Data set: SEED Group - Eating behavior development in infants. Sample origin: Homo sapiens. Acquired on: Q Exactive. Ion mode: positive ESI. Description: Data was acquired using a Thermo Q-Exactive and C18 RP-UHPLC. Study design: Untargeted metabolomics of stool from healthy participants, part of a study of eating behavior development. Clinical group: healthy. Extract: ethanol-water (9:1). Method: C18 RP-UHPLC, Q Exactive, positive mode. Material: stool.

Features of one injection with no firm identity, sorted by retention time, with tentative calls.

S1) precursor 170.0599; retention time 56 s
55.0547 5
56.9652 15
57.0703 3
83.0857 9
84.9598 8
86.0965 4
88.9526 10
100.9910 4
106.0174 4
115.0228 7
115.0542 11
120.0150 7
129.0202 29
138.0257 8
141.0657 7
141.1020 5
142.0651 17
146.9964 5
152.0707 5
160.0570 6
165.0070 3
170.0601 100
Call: Losses from the precursor: CO to 142.0651. Tentative composition C11H8NO+. May be an in-source fragment.

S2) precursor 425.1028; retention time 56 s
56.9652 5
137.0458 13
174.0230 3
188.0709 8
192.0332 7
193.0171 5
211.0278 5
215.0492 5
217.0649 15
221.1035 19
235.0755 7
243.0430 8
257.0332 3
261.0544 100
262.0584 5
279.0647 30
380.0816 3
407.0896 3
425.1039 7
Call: Low-mass fragments fit 137.0458 C5H5N4O+. Formula candidates: C19H17N6O4S+ 0.19.

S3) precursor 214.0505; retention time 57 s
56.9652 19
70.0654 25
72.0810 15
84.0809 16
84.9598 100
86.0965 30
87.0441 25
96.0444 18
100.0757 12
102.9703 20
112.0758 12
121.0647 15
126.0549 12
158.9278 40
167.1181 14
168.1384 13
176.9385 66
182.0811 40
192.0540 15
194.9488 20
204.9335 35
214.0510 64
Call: [M+Na]+ of C7H13NO3S, probably N-acetyl-dl-methionine, CSCCC(NC(C)=O)C(=O)O. Likely class: Carboxylic acids and derivatives. This ion alone may not settle the call. Estimated probability 0.85.

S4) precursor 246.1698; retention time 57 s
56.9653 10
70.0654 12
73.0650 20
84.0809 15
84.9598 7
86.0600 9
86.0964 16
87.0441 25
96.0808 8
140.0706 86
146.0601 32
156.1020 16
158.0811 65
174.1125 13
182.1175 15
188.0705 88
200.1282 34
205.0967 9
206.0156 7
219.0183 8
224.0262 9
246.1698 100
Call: Losses from the precursor: C2H6O to 200.1282. Tentative composition C12H24NO4+.

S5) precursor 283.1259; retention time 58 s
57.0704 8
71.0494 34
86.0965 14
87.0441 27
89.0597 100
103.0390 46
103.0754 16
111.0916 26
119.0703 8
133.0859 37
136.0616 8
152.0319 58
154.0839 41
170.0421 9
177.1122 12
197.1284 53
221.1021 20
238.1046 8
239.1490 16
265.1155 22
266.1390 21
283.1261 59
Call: Losses from the precursor: H2O to 265.1155, C5H7NO3 to 154.0839. Tentatively gamma-Glutamylleucine, CC(C)CC(NC(=O)CCC(N)C(=O)O)C(=O)O or a related isomer (C11H20N2O5, [M+Na]+). Likely class: Carboxylic acids and derivatives. This ion alone may not settle the call. Estimated probability 0.50.

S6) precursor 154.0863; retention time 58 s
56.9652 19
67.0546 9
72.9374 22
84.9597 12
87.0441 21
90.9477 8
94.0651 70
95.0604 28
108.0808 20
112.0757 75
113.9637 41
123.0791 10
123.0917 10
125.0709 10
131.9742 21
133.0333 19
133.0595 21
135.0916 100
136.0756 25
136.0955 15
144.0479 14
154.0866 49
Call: Losses from the precursor: H2O to 136.0756, C2H2O to 112.0757, CH2O2 to 108.0808, C2H4O2 to 94.0651. The ion is C8H12NO2+.

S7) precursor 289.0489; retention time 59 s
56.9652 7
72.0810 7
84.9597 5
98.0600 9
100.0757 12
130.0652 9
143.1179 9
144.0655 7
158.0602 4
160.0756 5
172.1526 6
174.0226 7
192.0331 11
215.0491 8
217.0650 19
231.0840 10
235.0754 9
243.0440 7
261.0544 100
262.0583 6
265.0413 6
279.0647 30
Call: Losses from the precursor: CO to 261.0544. Low-mass fragments fit 130.0652 C9H8N+, 100.0757 C5H10NO+, 98.0600 C5H8NO+. Formula candidates: C10H13N2O6S+ 0.46.

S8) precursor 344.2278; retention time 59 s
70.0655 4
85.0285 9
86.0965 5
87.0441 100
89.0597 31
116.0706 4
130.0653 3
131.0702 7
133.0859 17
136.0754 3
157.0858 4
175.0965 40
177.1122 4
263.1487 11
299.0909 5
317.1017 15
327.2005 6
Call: Tentatively heptaethylene glycol, OCCOCCOCCOCCOCCOCCOCCO (C14H30O8, [M+NH4]+). Likely class: Organooxygen compounds. Estimated probability 0.60.
Candidates for C14H30O8 [M+NH4]+, with the chance of each: 0.60 heptaethylene glycol, OCCOCCOCCOCCOCCOCCOCCO; 0.40 something else

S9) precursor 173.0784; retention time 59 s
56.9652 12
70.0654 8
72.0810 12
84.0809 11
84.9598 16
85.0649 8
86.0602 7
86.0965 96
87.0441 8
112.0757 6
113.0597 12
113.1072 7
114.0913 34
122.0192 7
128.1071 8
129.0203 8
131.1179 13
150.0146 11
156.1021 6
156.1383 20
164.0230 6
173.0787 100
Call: Low-mass fragments fit 70.0654 C4H8N+.

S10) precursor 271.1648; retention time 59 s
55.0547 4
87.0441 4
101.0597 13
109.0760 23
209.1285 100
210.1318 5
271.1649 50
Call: C13H23N2O4+; most likely C13H22N2O4 as [M+H]+. No structure assigned. This scan alone may not settle the call. Estimated probability 0.75.

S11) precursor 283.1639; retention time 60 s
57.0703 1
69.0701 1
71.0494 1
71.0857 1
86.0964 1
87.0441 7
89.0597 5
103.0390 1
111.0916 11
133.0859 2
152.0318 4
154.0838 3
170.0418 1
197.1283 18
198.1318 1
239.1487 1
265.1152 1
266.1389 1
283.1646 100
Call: Low-mass fragments fit 111.0916 C6H11N2+, 89.0597 C4H9O2+, 87.0441 C4H7O2+. Often a marker: 89.0597 (polyethylene glycol unit); isomers are possible. Formula candidates: C14H23N2O4+ 0.55. Top candidate: [M+H]+ of C14H22N2O4.

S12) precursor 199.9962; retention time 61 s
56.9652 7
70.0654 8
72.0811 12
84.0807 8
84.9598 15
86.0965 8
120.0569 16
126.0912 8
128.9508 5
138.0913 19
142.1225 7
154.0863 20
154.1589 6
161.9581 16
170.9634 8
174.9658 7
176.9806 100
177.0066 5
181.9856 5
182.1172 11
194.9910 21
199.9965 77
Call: Likely iron adduct ion: FeC2H9N4O2Na+. Estimated probability 0.93.

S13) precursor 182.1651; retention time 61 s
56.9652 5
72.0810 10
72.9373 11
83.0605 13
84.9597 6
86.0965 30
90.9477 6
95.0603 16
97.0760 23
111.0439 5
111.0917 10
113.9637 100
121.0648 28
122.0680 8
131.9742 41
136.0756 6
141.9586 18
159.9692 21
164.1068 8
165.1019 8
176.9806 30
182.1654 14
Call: Tentative composition C10H20N3+. The call may need more than this one scan. Some main peaks are unassigned, so the spectrum may be mixed.

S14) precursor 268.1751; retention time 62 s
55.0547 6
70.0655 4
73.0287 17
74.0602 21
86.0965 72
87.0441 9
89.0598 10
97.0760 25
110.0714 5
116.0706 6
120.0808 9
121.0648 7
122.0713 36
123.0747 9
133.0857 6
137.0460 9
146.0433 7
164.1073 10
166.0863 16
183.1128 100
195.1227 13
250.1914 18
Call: Tentative composition C11H26NO6+. The call may need more than this one scan.

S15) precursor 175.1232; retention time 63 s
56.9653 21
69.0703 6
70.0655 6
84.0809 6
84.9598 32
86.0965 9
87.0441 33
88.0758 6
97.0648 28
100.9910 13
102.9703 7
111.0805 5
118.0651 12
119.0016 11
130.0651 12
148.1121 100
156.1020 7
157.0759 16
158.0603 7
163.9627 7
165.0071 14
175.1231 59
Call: Losses from the precursor: HCN to 148.1121, C2H7N to 130.0651. Tentative composition C11H15N2+.
